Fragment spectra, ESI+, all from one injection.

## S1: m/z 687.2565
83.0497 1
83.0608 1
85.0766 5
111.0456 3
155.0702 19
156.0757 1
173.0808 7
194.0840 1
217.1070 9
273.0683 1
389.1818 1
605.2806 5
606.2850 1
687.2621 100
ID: By mass alone: 85.0766 C4H9N2+, 83.0608 C4H7N2+. No confident formula. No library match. Retention 295 s.

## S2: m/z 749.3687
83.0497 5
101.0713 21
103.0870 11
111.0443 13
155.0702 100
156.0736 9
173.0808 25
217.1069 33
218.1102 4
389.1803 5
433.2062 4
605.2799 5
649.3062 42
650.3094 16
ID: By mass alone: 103.0870 C4H11N2O+, 101.0713 C4H9N2O+. No confident formula. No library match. Retention 295 s.

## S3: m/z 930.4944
83.0496 6 C5H7O+
89.0601 15 C4H9O2+
111.0442 16 C6H7O2+
129.0546 5 C6H9O3+
133.0858 8
137.0595 7 C8H9O2+
155.0700 100
156.0733 9
173.0806 38 C8H13O4+
199.0962 5 C10H15O4+
217.1067 30 C10H17O5+
261.1328 11 C12H21O6+
389.1798 6 C18H29O9+
433.2062 7 C20H33O10+
ID: Ion formula probably C42H76NO21+. Retention 298 s.

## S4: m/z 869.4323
83.0496 7 C5H7O+
89.0601 13 C4H9O2+
111.0442 17 C6H7O2+
129.0546 5 C6H9O3+
133.0858 6
137.0596 6 C8H9O2+
155.0700 100
156.0733 9
173.0807 36 C8H13O4+
199.0962 5 C10H15O4+
217.1067 28 C10H17O5+
261.1328 9 C12H21O6+
389.1799 6 C18H29O9+
433.2061 6 C20H33O10+
ID: Ion formula probably C40H69O20+. Another ion of the same compound would help confirm this. Retention 298 s.

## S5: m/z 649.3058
83.0497 5 C5H7O+
111.0443 15 C6H7O2+
127.0753 3
155.0701 100
156.0734 9
173.0807 25 C8H13O4+
199.0964 3
217.1068 35 C10H17O5+
218.1102 4
261.1331 3
389.1800 5 C18H29O9+
433.2058 4
605.2801 6 C28H45O14+ loss of C2H4O
649.3057 22 precursor
ID: Ion formula probably C30H49O15+. Retention 299 s.
Structure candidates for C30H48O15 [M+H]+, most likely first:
- O=C1CCCCC(=O)OCCOCCOC(=O)CCCCC(=O)OCCOCCOC(=O)CCCCC(=O)OCCOCCO1 (in silico) (0.22)
- none of these (0.78)

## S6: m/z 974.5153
83.0496 6 C5H7O+
89.0601 17 C4H9O2+
111.0443 17 C6H7O2+
127.0754 4 C7H11O2+
133.0859 8
137.0596 7 C8H9O2+
155.0701 100
156.0734 8
173.0807 37 C8H13O4+
199.0962 7 C10H15O4+
217.1068 28 C10H17O5+
261.1329 12 C12H21O6+
389.1799 7 C18H29O9+
433.2064 7 C20H33O10+
ID: Ion formula probably C44H80NO22+. Retention 299 s.

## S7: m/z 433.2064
83.0497 7 C5H7O+
101.0600 2
111.0443 16 C6H7O2+
127.0754 4 C7H11O2+
129.0547 3
155.0701 100
156.0734 10
173.0807 22 C8H13O4+
208.1015 3
217.1068 16 C10H17O5+
261.1329 3
316.1513 2
389.1802 8 C18H29O9+ loss of C2H4O
433.2065 33 precursor
ID: [M+H]+ of C20H32O10; best candidate, uncertain: 1,4,7,14,17,20-hexaoxacyclohexacosane-8,13,21,26-tetrone, O=C1CCCCC(=O)OCCOCCOC(=O)CCCCC(=O)OCCOCCO1. Likely class: Carboxylic acids and derivatives. Retention 299 s.
Structure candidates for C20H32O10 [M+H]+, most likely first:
- 1,4,7,14,17,20-hexaoxacyclohexacosane-8,13,21,26-tetrone, O=C1CCCCC(=O)OCCOCCOC(=O)CCCCC(=O)OCCOCCO1 (0.67)
- none of these (0.33)

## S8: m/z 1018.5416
83.0497 6 C5H7O+
89.0602 19 C4H9O2+
111.0443 16 C6H7O2+
133.0859 10
137.0596 8 C8H9O2+
155.0701 100
156.0734 8
173.0807 38 C8H13O4+
181.0857 5 C10H13O3+
199.0962 7 C10H15O4+
217.1068 28 C10H17O5+
261.1329 12 C12H21O6+
389.1801 6 C18H29O9+
433.2066 7 C20H33O10+
ID: Ion formula probably C46H84NO23+. Retention 299 s.

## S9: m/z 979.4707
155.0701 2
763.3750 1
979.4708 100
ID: Ion formula probably C44H76NaO22+. Another ion of the same compound would help confirm this. Retention 300 s.

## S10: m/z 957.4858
83.0497 7 C5H7O+
89.0602 16 C4H9O2+
111.0443 16 C6H7O2+
129.0546 6 C6H9O3+
133.0859 8
137.0596 6 C8H9O2+
155.0701 100
156.0734 8
173.0807 34 C8H13O4+
199.0963 5 C10H15O4+
217.1068 27 C10H17O5+
261.1329 11 C12H21O6+
389.1801 6 C18H29O9+
433.2063 7 C20H33O10+
ID: Ion formula probably C44H77O22+. Another ion of the same compound would help confirm this. Retention 300 s.

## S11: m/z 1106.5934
83.0497 6 C5H7O+
89.0602 22 C4H9O2+
111.0443 16 C6H7O2+
133.0859 11
137.0597 7 C8H9O2+
155.0702 100
156.0735 7
173.0808 37 C8H13O4+
181.0858 5 C10H13O3+
199.0964 7 C10H15O4+
217.1069 26 C10H17O5+
261.1329 12 C12H21O6+
389.1801 6 C18H29O9+
433.2065 7 C20H33O10+
ID: Likely formula C50H88O25 ([M+NH4]+, ion C50H92NO25+). Retention 302 s.

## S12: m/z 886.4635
89.0602 11 C4H9O2+
111.0443 15 C6H7O2+
133.0859 6
137.0597 6 C8H9O2+
155.0702 100
156.0735 8
173.0808 37 C8H13O4+
199.0963 6 C10H15O4+
217.1069 29 C10H17O5+
261.1331 10 C12H21O6+
389.1806 7 C18H29O9+
433.2062 9 C20H33O10+
869.4382 9 C40H69O20+ loss of NH3
870.4402 5 C39H68NO20+ loss of CH4
ID: Ion formula probably C40H72NO20+. Retention 303 s.

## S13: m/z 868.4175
111.0443 35 C6H7O2+
129.0546 17 C6H9O3+
155.0701 100
156.0735 8
173.0807 51 C8H13O4+
185.0807 20 C9H13O4+
217.1068 39 C10H17O5+
229.1066 11 C11H17O5+
389.1805 10 C18H29O9+
401.1801 30 C19H29O9+
402.1838 8
433.2064 22 C20H33O10+
617.2791 10 C29H45O14+
833.3784 11 C39H61O19+ loss of H2O + NH3
ID: Ion formula probably C39H66NO20+. Retention 305 s.

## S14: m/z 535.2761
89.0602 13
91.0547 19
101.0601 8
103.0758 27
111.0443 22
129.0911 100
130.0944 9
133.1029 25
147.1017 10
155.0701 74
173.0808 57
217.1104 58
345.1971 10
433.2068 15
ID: By mass alone: 91.0547 C7H7+, 89.0602 C4H9O2+. Commonly read as 91.0547 (benzyl or tropylium), though other structures fit. No confident formula. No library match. Retention 306 s.

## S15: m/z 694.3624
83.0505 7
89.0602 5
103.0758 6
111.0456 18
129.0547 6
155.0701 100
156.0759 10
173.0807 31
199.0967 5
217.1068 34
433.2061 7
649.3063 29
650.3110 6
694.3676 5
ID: Precursor loses C2H7N to 649.3063. By mass alone: 111.0456 C6H7O2+, 89.0602 C4H9O2+, 83.0505 C5H7O+. No confident formula. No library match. Retention 306 s.

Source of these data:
Source: Homo sapiens
MS platform: Q Exactive
Preparation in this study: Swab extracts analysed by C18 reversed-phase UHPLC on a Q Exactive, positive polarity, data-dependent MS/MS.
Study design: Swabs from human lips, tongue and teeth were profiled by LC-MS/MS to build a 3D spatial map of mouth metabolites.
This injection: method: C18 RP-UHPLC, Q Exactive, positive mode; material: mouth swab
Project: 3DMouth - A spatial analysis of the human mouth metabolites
